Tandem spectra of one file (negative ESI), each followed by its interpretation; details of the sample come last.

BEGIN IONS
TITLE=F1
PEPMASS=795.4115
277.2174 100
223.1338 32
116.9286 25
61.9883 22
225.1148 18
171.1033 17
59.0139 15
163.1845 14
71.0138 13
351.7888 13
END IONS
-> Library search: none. Formula: undetermined. Fragments with one fitting formula: 171.1033 C9H15O3-, 71.0138 C3H3O2-, 59.0139 C2H3O2-. Collision energy 27.5.

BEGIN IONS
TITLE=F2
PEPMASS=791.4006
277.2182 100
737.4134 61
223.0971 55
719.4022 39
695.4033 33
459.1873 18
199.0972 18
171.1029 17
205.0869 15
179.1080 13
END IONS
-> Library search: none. Formula: undetermined. Fragments with one fitting formula: 171.1029 C9H15O3-. Collision energy 27.5.

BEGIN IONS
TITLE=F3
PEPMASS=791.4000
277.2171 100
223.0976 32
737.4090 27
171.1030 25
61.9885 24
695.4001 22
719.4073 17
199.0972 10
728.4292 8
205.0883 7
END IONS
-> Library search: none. Formula: undetermined. Fragments with one fitting formula: 171.1030 C9H15O3-. Collision energy 27.5.

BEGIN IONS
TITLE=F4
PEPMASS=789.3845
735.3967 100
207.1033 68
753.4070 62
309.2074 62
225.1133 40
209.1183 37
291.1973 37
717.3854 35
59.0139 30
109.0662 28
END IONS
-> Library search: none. Formula: undetermined. Neutral losses: HCl to 753.4070. Fragments with one fitting formula: 109.0662 C7H9O-, 59.0139 C2H3O2-. Collision energy 27.5.

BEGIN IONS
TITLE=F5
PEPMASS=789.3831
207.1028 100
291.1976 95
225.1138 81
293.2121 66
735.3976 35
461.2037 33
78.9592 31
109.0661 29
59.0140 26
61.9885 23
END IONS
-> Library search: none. Formula: undetermined. Fragments with one fitting formula: 109.0661 C7H9O-, 59.0140 C2H3O2-. Collision energy 27.5.

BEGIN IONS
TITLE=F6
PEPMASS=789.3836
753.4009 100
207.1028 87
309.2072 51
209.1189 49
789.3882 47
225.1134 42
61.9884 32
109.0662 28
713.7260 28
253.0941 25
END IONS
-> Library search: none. Formula: undetermined. Fragments with one fitting formula: 109.0662 C7H9O-. Collision energy 27.5.

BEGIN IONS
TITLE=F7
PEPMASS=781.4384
277.2176 100 C18H29O2-
207.1030 52 C12H15O3-
721.4188 31 C39H61O12-
59.0139 17 C2H3O2-
225.1133 16 C12H17O4-
109.0660 15 C7H9O-
80.9652 11
163.1130 11 C11H15O-
253.0930 7 C9H17O8-
71.0138 5 C3H3O2-
END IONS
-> Ion formula probably C41H65O14-. (p = 0.58). Collision energy 27.5.

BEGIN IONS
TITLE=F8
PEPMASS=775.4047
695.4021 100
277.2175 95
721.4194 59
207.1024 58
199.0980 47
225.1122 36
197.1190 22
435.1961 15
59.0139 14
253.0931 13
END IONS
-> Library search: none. Formula: undetermined. Fragments with one fitting formula: 59.0139 C2H3O2-. Collision energy 27.5.

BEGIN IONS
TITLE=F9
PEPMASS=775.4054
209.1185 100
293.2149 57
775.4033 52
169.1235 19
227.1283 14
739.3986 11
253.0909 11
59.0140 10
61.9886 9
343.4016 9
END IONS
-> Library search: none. Formula: undetermined. Fragments with one fitting formula: 169.1235 C10H17O2-, 59.0140 C2H3O2-. Collision energy 27.5.

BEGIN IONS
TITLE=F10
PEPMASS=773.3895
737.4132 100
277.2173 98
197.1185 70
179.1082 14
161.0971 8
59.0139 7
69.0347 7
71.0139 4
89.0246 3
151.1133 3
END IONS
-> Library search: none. Formula: undetermined. Neutral losses: HCl to 737.4132. Fragments with one fitting formula: 69.0347 C4H5O-, 59.0139 C2H3O2-. Collision energy 27.5.

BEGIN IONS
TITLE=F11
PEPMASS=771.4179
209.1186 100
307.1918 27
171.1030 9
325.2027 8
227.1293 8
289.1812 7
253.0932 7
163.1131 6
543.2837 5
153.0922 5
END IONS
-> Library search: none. Formula: undetermined. Fragments with one fitting formula: 171.1030 C9H15O3-, 163.1131 C11H15O-. Collision energy 27.5.

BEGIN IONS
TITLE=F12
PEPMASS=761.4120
197.1185 100 C11H17O3-
761.4120 77 precursor
179.1078 8 C11H15O2-
59.0139 7 C2H3O2-
301.2186 3
71.0139 3
241.1091 3
78.9591 3
69.0347 3
161.0971 3
END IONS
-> Ion formula probably C41H61O13-. (p = 0.58). Collision energy 27.5.

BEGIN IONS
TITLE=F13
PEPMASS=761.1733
513.1201 100 C29H21O9-
119.0504 35 C8H7O-
96.9601 30
389.0682 28 C22H13O7-
269.0098 27
283.0617 23 C16H11O5-
717.1810 21 C37H33O15-
243.0307 13 C13H7O5-
123.0451 11 C7H7O2-
145.0295 11 C9H5O2-
END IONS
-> Ion C38H33O17-, likely [M-H]- of C38H34O17; structure open. (p = 0.86). Collision energy 27.5.

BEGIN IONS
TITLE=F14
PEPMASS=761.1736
513.1199 100 C29H21O9-
119.0502 30 C8H7O-
269.0097 23
389.0670 22 C22H13O7-
283.0611 16 C16H11O5-
243.0299 12 C13H7O5-
393.0629 11 C21H13O8-
123.0452 10 C7H7O2-
325.0724 9 C18H13O6-
81.0346 7 C5H5O-
END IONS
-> Ion C38H33O17-, likely [M-H]- of C38H34O17; structure open. (p = 0.88). Collision energy 27.5.

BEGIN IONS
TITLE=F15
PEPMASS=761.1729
513.1196 100 C29H21O9-
119.0502 32 C8H7O-
269.0095 21
389.0672 21 C22H13O7-
283.0609 17 C16H11O5-
243.0300 12 C13H7O5-
393.0619 11 C21H13O8-
123.0452 10 C7H7O2-
325.0726 9 C18H13O6-
307.0620 8 C18H11O5-
END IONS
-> Ion C38H33O17-, likely [M-H]- of C38H34O17; structure open. (p = 0.88). Collision energy 27.5.

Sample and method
Species named by the depositors: Alsophila spinulosa
Mass spectrometer: Q Exactive
Dataset: Reference metabolome of Alsophila spinulosa, several tissues, redundant spectra removed
